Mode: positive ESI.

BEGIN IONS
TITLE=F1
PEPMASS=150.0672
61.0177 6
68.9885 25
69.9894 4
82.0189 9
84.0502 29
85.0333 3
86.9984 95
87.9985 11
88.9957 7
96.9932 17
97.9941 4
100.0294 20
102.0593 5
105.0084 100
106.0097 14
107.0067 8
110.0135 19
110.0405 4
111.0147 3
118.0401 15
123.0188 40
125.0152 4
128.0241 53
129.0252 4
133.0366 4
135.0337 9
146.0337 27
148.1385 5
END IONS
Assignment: Neutral losses: CH4O to 118.0401, C2H7N to 105.0084. Eluted at 20 s.

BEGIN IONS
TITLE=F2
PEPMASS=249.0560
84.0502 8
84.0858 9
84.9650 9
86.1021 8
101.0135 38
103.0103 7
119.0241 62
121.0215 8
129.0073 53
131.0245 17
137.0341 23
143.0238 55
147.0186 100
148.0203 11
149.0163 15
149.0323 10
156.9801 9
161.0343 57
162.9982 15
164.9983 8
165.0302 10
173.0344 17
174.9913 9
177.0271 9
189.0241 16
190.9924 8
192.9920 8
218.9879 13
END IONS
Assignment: Ranked ion formulas (unconfirmed): C8H13N2O5S+, score 0.13. Eluted at 21 s.

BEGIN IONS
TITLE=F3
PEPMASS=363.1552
84.0490 4
86.0397 14
86.1030 5
102.0574 2
110.0759 5
111.0622 3
113.0755 4
129.1042 4
130.0903 3
136.0833 2
143.1238 3
148.0450 3
150.0585 7
167.1109 3
176.0740 5
205.1000 3
219.0765 2
231.0829 2
232.1124 8 C17H14N+
233.0926 2
260.1075 31
261.1106 6
272.1617 3
276.1026 3
278.1175 42
279.1212 6
304.0951 100
305.1002 14
END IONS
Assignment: Ion formula probably C18H23N2O6+. Another ion of the same compound would help confirm this. Estimated probability 0.53. Eluted at 148 s.

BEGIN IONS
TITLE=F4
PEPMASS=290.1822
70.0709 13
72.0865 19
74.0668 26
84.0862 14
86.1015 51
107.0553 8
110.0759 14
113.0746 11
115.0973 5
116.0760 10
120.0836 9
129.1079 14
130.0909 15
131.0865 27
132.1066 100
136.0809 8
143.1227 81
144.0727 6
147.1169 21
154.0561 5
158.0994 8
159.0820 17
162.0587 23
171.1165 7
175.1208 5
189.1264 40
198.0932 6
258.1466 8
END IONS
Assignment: Fragments with one fitting formula: 115.0973 C4H11N4+. Eluted at 152 s.

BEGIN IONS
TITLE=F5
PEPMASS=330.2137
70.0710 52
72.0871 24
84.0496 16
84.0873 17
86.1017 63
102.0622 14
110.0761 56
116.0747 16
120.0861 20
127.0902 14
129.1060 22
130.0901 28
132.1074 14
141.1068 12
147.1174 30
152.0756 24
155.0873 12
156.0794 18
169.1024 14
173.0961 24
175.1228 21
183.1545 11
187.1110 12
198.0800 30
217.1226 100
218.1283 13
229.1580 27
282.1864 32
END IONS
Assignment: Unknown. Eluted at 163 s.

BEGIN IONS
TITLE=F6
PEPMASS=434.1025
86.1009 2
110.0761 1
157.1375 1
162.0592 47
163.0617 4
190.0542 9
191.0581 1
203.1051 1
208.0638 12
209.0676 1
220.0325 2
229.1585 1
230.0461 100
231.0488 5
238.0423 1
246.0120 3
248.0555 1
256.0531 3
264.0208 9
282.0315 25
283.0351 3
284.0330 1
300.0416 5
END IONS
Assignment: Ranked ion formulas (unconfirmed): C19H20N3O7S+, score 0.22. Eluted at 172 s.

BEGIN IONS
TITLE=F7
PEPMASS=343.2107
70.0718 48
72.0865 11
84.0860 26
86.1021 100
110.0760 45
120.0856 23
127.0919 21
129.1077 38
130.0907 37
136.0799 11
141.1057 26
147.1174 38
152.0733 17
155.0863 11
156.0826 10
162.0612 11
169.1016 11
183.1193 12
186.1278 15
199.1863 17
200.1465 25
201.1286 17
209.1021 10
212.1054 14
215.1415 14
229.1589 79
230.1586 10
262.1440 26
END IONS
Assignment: Not annotated. Eluted at 175 s.

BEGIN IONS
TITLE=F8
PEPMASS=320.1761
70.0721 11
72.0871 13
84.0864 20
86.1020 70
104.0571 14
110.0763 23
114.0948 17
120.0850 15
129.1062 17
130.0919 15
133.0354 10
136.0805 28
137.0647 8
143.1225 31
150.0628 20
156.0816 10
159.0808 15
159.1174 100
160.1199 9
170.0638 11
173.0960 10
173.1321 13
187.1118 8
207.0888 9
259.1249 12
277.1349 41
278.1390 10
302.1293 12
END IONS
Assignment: Fragments with one fitting formula: 156.0816 C11H10N+. Eluted at 181 s.

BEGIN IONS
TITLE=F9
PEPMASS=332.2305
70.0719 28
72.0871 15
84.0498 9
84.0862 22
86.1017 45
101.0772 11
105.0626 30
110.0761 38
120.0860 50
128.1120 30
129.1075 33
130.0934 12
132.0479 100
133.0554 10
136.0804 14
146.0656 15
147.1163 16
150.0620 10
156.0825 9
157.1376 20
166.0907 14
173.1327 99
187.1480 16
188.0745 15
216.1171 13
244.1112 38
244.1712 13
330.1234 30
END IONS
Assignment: Not annotated. Eluted at 185 s.

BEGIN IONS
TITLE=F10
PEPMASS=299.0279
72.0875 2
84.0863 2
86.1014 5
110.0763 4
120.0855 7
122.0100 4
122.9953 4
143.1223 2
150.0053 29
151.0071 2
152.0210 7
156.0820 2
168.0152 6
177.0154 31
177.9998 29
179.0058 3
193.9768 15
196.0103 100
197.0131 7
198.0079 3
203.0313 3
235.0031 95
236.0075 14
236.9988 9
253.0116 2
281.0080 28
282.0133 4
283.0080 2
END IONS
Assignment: Ranked ion formulas (unconfirmed): C7H12N2O9P+, score 0.13. Eluted at 186 s.

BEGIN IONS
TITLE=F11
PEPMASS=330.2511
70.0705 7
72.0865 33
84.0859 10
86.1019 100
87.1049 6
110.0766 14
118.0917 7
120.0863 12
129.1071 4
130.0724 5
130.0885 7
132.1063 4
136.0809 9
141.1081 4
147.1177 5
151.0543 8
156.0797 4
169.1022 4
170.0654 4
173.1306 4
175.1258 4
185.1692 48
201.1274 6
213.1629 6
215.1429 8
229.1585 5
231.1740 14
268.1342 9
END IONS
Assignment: Fragments with one fitting formula: 147.1177 C11H15+, 130.0885 C6H12NO2+. Eluted at 195 s.

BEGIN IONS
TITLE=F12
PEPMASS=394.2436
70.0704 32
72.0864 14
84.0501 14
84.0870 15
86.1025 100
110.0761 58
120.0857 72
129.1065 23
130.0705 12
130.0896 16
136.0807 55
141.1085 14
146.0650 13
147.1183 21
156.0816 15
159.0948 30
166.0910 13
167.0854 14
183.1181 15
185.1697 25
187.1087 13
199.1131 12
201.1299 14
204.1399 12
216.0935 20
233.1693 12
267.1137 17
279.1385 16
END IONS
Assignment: Fragments with one fitting formula: 156.0816 C11H10N+, 147.1183 C11H15+. Eluted at 196 s.

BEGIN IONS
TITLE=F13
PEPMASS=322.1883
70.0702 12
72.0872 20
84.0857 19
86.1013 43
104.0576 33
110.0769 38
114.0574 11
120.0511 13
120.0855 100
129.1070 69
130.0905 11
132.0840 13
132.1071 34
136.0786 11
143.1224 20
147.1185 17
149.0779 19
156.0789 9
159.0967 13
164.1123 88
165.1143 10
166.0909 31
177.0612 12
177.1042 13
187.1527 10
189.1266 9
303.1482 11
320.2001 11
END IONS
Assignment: Fragments with one fitting formula: 147.1185 C11H15+. Eluted at 196 s.

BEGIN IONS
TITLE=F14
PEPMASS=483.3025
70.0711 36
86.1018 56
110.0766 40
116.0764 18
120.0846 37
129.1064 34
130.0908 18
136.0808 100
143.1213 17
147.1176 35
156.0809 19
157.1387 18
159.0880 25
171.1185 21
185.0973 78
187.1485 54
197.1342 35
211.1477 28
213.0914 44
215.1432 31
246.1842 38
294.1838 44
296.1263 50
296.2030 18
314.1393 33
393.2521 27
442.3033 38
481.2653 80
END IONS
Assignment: Fragments with one fitting formula: 171.1185 C13H15+. Eluted at 209 s.

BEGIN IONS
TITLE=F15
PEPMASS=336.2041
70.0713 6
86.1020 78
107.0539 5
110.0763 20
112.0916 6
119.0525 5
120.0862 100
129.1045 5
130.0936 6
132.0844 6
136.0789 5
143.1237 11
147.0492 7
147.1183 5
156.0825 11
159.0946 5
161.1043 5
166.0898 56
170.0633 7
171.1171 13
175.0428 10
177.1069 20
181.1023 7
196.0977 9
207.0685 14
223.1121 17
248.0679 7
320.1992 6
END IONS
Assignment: Fragments with one fitting formula: 156.0825 C11H10N+, 147.1183 C11H15+, 129.1045 C6H13N2O+. Eluted at 210 s.

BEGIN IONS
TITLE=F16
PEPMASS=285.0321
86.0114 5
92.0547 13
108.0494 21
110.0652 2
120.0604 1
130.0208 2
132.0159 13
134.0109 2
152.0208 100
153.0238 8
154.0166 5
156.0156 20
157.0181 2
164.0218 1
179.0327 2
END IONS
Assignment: Ranked ion formulas (unconfirmed): C7H14N2O6PS+, score 0.14. Eluted at 211 s.

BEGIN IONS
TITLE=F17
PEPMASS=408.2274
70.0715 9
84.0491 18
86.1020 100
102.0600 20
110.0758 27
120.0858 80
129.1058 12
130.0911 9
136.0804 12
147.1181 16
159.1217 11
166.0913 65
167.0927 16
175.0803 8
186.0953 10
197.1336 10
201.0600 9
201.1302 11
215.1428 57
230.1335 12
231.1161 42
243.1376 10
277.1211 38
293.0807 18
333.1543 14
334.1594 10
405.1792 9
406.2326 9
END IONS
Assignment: Fragments with one fitting formula: 147.1181 C11H15+. Eluted at 215 s.

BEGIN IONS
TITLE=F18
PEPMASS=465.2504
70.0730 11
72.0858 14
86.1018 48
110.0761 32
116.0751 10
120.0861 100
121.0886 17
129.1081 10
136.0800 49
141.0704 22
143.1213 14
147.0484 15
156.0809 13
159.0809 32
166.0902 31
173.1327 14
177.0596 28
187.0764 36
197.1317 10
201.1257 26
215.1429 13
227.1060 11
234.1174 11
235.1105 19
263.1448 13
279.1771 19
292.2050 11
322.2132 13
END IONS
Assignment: No confident match or formula. Eluted at 222 s.

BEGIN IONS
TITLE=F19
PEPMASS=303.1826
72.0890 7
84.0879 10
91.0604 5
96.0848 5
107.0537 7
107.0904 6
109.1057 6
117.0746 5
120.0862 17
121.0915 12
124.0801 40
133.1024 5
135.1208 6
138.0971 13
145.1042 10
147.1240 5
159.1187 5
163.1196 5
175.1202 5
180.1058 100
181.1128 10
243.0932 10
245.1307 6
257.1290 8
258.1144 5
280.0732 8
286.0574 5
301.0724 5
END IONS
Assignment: Fragments with one fitting formula: 159.1187 C12H15+, 147.1240 C5H15N4O+. Eluted at 232 s.

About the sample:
Organism or sample type: Mus musculus
Instrument: impact
Preparation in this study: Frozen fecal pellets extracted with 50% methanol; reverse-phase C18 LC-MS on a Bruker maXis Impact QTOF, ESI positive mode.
Method: LC-MS C18 positive ESI, maXis Impact
Infection phase: post
Material: feces
Latitude and longitude as deposited: 32.84 N, 117.26 W
Time: day 35 post-infection
Extract: 50% methanol
Health: healthy
Treatment: uninfected control
Accession: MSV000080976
